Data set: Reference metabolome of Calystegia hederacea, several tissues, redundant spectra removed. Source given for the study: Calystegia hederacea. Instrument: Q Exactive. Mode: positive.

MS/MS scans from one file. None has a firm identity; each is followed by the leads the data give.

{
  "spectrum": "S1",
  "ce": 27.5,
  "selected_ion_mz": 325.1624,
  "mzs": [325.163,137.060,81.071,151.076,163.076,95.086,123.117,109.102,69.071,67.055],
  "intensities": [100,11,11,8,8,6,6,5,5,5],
  "assignment": ["precursor","C8H9O2+","C6H9+","C9H11O2+","C10H11O2+","C7H11+","C9H15+","C8H13+","C5H9+","C5H7+"]
}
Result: Best ion formula, uncertain: C15H26NaO6+. This spectrum alone may not be enough to confirm it.

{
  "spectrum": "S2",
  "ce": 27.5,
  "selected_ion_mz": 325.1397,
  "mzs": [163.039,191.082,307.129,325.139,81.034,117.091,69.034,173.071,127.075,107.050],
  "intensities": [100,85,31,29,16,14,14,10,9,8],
  "assignment": ["C9H7O3+","C10H11N2O2+","C15H19N2O5+","precursor","C5H5O+","C6H13O2+","C4H5O+","C10H9N2O+","C7H11O2+","C7H7O+"]
}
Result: [M+H]+ of C15H20N2O6, probably Quinoxalinedione + 2Methyl +, Cc1cc2[nH]c(=O)c(=O)n(CC(O)C(O)C(O)CO)c2cc1C. Likely class: Diazanaphthalenes.
Chance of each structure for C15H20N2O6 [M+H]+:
  73% Quinoxalinedione + 2Methyl +, Cc1cc2[nH]c(=O)c(=O)n(CC(O)C(O)C(O)CO)c2cc1C
  27% something else

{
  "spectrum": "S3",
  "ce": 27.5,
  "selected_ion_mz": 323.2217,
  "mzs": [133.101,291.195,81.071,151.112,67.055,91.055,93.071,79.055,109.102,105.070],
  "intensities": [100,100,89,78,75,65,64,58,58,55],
  "assignment": ["C10H13+","C18H27O3+","C6H9+","C10H15O+","C5H7+","C7H7+","C7H9+","C6H7+","C8H13+","C8H9+"]
}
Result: Tentatively the lipid FA 18:4;O2 methyl ester (C19H30O4, [M+H]+).

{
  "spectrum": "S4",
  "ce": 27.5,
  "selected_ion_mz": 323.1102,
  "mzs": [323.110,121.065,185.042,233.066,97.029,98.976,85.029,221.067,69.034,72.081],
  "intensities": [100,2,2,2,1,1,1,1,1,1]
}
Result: Low-mass fragments fit 121.065 C8H9O+, 97.029 C5H5O2+, 85.029 C4H5O2+, 72.081 C4H10N+, 69.034 C4H5O+.

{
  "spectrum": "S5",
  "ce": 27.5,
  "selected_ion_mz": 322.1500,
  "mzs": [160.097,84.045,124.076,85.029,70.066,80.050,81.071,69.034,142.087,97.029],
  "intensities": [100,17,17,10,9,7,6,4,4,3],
  "assignment": ["C7H14NO3+","C4H6NO+","C7H10NO+","C4H5O2+","C4H8N+","C5H6N+","C6H9+","C4H5O+","",""]
}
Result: Ion C13H24NO8+, likely [M+H]+ of C13H23NO8; structure open.

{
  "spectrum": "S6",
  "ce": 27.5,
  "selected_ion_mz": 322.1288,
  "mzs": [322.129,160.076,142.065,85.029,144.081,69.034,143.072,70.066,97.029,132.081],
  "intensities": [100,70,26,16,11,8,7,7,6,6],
  "assignment": ["precursor","C10H10NO+","C10H8N+","C4H5O2+","C10H10N+","C4H5O+","","C4H8N+","C5H5O2+","C9H10N+"]
}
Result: Ion C16H20NO6+, likely [M+H]+ of C16H19NO6; structure open.

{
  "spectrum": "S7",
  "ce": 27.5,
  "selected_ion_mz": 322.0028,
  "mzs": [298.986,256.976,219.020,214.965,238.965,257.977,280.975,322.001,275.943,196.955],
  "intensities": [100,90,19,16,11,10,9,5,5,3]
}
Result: Likely inorganic or metal-containing ion.

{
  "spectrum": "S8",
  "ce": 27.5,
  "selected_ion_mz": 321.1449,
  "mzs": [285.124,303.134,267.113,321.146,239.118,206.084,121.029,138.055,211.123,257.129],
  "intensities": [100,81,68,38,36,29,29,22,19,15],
  "assignment": ["C16H17N2O3+","C16H19N2O4+","C16H15N2O2+","precursor","C15H15N2O+","C14H10N2+•","C7H5O2+","C7H8NO2+","C14H15N2+","C15H17N2O2+"]
}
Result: [M+H]+ of C16H20N2O5; a weak lead is Cc1ncc(CO)c(Cc2nc(C)c(O)c(CO)c2CO)c1O or something close to it. Likely class: Pyridines and derivatives.
Chance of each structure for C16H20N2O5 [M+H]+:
  32% Cc1ncc(CO)c(Cc2nc(C)c(O)c(CO)c2CO)c1O
  5% Cc1ncc(CO)c(CO)c1Oc1c(C)ncc(CO)c1CO
  4% Cc1ncc(Cc2nc(C)c(O)c(CO)c2CO)c(CO)c1O
  59% something else
